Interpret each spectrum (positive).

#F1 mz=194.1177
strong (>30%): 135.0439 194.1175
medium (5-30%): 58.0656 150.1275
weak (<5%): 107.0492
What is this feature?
[M]+ of C11H16NO2; a weak lead is (4-carboxyphenyl)methyl-trimethylazanium, C[N+](C)(C)Cc1ccc(C(=O)O)cc1 or something close to it. It comes off at 129 s.
Possible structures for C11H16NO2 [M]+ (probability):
  (4-carboxyphenyl)methyl-trimethylazanium, C[N+](C)(C)Cc1ccc(C(=O)O)cc1 (0.50)
  (3-carboxyphenyl)methyl-trimethylazanium, C[N+](C)(C)Cc1cccc(C(=O)O)c1 (0.06)
  none of these (0.44)
Peak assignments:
  58.0656 C3H8N+ loss of C8H8O2
  107.0492 C7H7O+ loss of C4H9NO
  135.0439 C8H7O2+ loss of C3H9N
  150.1275 C10H16N+ loss of CO2
  194.1175 C11H16NO2+ precursor

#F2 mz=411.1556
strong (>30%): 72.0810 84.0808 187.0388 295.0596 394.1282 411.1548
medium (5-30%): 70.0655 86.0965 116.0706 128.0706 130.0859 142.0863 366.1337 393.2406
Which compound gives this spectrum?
Formula candidates: C22H23N2O6+ (86% of fragment height); C20H25ClN4NaO2+ (86% of fragment height). Assuming C22H23N2O6+: fragment formulas: 394.1282 C22H20NO6+, 366.1337 C21H20NO5+, 295.0596 C17H11O5+, 187.0388 C11H7O3+, 142.0863 C7H12NO2+, 130.0859 C6H12NO2+, 128.0706 C6H10NO2+, 116.0706 C5H10NO2+, 86.0965 C5H12N+, 84.0808 C5H10N+, 72.0810 C4H10N+, 70.0655 C4H8N+. Losses from the precursor: NH3 to 394.1282. It comes off at 130 s.

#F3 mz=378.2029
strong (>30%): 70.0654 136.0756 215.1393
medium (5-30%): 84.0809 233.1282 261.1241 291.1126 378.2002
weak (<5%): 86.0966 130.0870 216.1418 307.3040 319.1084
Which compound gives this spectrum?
[M+H]+ of C19H27N3O5; a weak lead is Tyr-Pro-Val, CC(C)C(NC(=O)C1CCCN1C(=O)C(N)Cc1ccc(O)cc1)C(=O)O or something close to it. Class: Carboxylic acids and derivatives. It comes off at 130 s.
Possible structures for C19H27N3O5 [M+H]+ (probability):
  Tyr-Pro-Val, CC(C)C(NC(=O)C1CCCN1C(=O)C(N)Cc1ccc(O)cc1)C(=O)O (0.69)
  none of these (0.31)
Peak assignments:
  70.0654 C4H8N+
  84.0809 C5H10N+
  86.0966 C5H12N+
  136.0756 C8H10NO+
  215.1393 C10H19N2O3+ loss of C9H9NO2
  233.1282 C13H17N2O2+ loss of C6H11NO3
  261.1241 C14H17N2O3+ loss of C5H11NO2
  378.2002 C19H28N3O5+ precursor

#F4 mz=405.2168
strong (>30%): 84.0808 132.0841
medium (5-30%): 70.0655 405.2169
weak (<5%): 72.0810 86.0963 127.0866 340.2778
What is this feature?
Formula candidates: C17H33N4O5S+ (94% of fragment height). Low-mass fragments fit 84.0808 C5H10N+, 70.0655 C4H8N+. It comes off at 131 s.

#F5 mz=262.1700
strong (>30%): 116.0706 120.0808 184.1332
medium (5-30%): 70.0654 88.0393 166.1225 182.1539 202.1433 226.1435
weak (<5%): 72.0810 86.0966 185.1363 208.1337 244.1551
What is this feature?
Low-mass fragments fit 70.0654 C4H8N+. It comes off at 131 s.

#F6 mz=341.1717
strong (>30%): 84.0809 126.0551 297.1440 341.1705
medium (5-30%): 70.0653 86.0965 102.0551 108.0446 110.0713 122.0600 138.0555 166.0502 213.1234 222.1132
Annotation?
Ion formula probably C16H25N2O6+. A better scan would help confirm this. It comes off at 132 s.
Possible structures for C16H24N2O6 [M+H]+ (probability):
  Miridesap, O=C(O)C1CCCN1C(=O)CCCCC(=O)N1CCCC1C(=O)O (0.41)
  none of these (0.59)
Peak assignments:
  70.0653 C4H8N+
  84.0809 C5H10N+
  86.0965 C5H12N+
  102.0551 C4H8NO2+
  108.0446 C6H6NO+
  122.0600 C7H8NO+
  126.0551 C6H8NO2+
  138.0555 C7H8NO2+
  166.0502 C8H8NO3+ loss of C8H17NO3
  213.1234 C10H17N2O3+ loss of C6H8O3
  222.1132 C12H16NO3+ loss of C4H9NO3
  297.1440 C14H21N2O5+ loss of C2H4O
  341.1705 C16H25N2O6+ precursor

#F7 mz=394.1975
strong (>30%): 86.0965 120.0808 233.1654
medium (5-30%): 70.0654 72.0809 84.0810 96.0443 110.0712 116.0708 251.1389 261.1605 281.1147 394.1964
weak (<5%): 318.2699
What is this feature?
[M+H]+ of C19H27N3O6; a weak lead is Ile-Phe-Asp, CCC(C)C(N)C(=O)NC(Cc1ccccc1)C(=O)NC(CC(=O)O)C(=O)O or something close to it. Class: Carboxylic acids and derivatives. It comes off at 132 s.
Possible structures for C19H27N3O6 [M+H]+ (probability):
  Ile-Phe-Asp, CCC(C)C(N)C(=O)NC(Cc1ccccc1)C(=O)NC(CC(=O)O)C(=O)O (0.50)
  Leu-Phe-Asp, CC(C)CC(N)C(=O)NC(Cc1ccccc1)C(=O)NC(CC(=O)O)C(=O)O (0.09)
  none of these (0.41)
Peak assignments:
  70.0654 C4H8N+
  72.0809 C4H10N+
  84.0810 C5H10N+
  86.0965 C5H12N+
  96.0443 C5H6NO+
  110.0712 C5H8N3+
  116.0708 C5H10NO2+
  120.0808 C8H10N+
  233.1654 C14H21N2O+ loss of C5H7NO5
  251.1389 C13H19N2O3+ loss of C6H9NO3
  261.1605 C15H21N2O2+ loss of C4H7NO4
  281.1147 C16H15N3O2+•
  394.1964 C19H28N3O6+ precursor

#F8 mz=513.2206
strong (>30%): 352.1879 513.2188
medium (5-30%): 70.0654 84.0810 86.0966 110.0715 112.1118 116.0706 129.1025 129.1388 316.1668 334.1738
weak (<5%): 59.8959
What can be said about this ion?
Low-mass fragments fit 129.1388 C7H17N2+, 129.1025 C6H13N2O+, 116.0706 C5H10NO2+, 112.1118 C7H14N+, 110.0715 C5H8N3+, 86.0966 C5H12N+, 84.0810 C5H10N+, 70.0654 C4H8N+. It comes off at 132 s.

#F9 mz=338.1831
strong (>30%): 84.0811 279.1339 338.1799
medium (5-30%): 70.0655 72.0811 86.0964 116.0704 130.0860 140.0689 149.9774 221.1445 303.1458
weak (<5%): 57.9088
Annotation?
Losses from the precursor: H2O + NH3 to 303.1458. Low-mass fragments fit 116.0704 C5H10NO2+, 86.0964 C5H12N+, 84.0811 C5H10N+, 72.0811 C4H10N+, 70.0655 C4H8N+. It comes off at 132 s.

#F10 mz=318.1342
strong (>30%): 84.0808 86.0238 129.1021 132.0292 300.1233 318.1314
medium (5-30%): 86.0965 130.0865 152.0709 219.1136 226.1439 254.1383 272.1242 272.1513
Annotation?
Ion formula probably C17H20NO5+. A better scan would help confirm this. It comes off at 133 s.
Peak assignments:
  84.0808 C5H10N+
  86.0238 C3H4NO2+
  86.0965 C5H12N+
  130.0865 C6H12NO2+ loss of C11H8O3
  132.0292 C4H6NO4+ loss of C13H14O
  152.0709 C8H10NO2+ loss of C9H10O3
  300.1233 C17H18NO4+ loss of H2O
  318.1314 C17H20NO5+ precursor

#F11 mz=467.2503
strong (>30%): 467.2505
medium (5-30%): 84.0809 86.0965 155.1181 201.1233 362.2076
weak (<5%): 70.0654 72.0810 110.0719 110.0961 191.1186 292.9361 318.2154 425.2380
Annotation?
Ion formula probably C22H35N4O7+. A better scan would help confirm this. It comes off at 133 s.
Peak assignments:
  70.0654 C4H8N+
  72.0810 C4H10N+
  84.0809 C5H10N+
  86.0965 C5H12N+
  110.0719 C5H8N3+
  110.0961 C7H12N+
  155.1181 C8H15N2O+
  191.1186 C11H15N2O+
  201.1233 C9H17N2O3+
  362.2076 C19H28N3O4+ loss of C3H7NO3
  425.2380 C20H33N4O6+ loss of C2H2O
  467.2505 C22H35N4O7+ precursor

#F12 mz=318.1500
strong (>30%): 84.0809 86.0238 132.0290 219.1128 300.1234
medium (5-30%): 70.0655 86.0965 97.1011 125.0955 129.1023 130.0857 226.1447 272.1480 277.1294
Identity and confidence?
Low-mass fragments fit 129.1023 C6H13N2O+, 97.1011 C7H13+, 86.0965 C5H12N+, 86.0238 C3H4NO2+, 84.0809 C5H10N+, 70.0655 C4H8N+. It comes off at 133 s.

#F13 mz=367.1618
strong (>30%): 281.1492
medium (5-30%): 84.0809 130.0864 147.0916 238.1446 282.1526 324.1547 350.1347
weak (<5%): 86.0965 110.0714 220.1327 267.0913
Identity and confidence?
Ion formula probably C16H23N4O6+. A better scan would help confirm this. It comes off at 134 s.
Peak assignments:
  84.0809 C5H10N+
  86.0965 C5H12N+
  110.0714 C5H8N3+
  130.0864 C6H12NO2+
  147.0916 C9H11N2+
  220.1327 C13H18NO2+ loss of C3H5N3O4
  238.1446 C13H20NO3+ loss of C3H3N3O3
  281.1492 C14H21N2O4+ loss of C2H2N2O2
  324.1547 C15H22N3O5+ loss of HNCO
  350.1347 C16H20N3O6+ loss of NH3

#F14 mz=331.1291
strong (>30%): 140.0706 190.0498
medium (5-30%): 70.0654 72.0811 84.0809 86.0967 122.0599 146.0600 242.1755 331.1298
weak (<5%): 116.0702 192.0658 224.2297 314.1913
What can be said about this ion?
Formula candidates: C17H19N2O5+ (70% of fragment height). Low-mass fragments fit 140.0706 C7H10NO2+, 122.0599 C7H8NO+, 86.0967 C5H12N+, 84.0809 C5H10N+, 72.0811 C4H10N+, 70.0654 C4H8N+. It comes off at 135 s.

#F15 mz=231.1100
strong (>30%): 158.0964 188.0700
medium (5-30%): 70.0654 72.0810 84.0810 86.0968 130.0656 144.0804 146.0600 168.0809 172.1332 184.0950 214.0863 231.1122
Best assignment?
Ion formula probably C11H16N2NaO2+. This ion alone may not settle the call. It comes off at 136 s.
Peak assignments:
  70.0654 C4H8N+ loss of C7H8NNaO2
  72.0810 C4H10N+ loss of C7H6NNaO2
  84.0810 C5H10N+ loss of C6H6NNaO2
  86.0968 C5H12N+ loss of C6H4NNaO2
  130.0656 C9H8N+ loss of C2H8NNaO2
  144.0804 C10H10N+ loss of CH6NNaO2
  146.0600 C9H8NO+ loss of C2H8NNaO
  158.0964 C11H12N+ loss of H4NNaO2
  231.1122 C11H16N2NaO2+ precursor

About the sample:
Organism: Mus musculus
Instrument: Q Exactive
Sleep: ad libitum
Latitude and longitude as deposited: 42.06 N, 87.67 W
Time: necropsy
Method: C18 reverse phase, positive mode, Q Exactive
Treatment: MV
Material: stool
Strain: C57BL/6N
Extract: methanol-water (1:1)
Data set: ONR Primary - Stool
MassIVE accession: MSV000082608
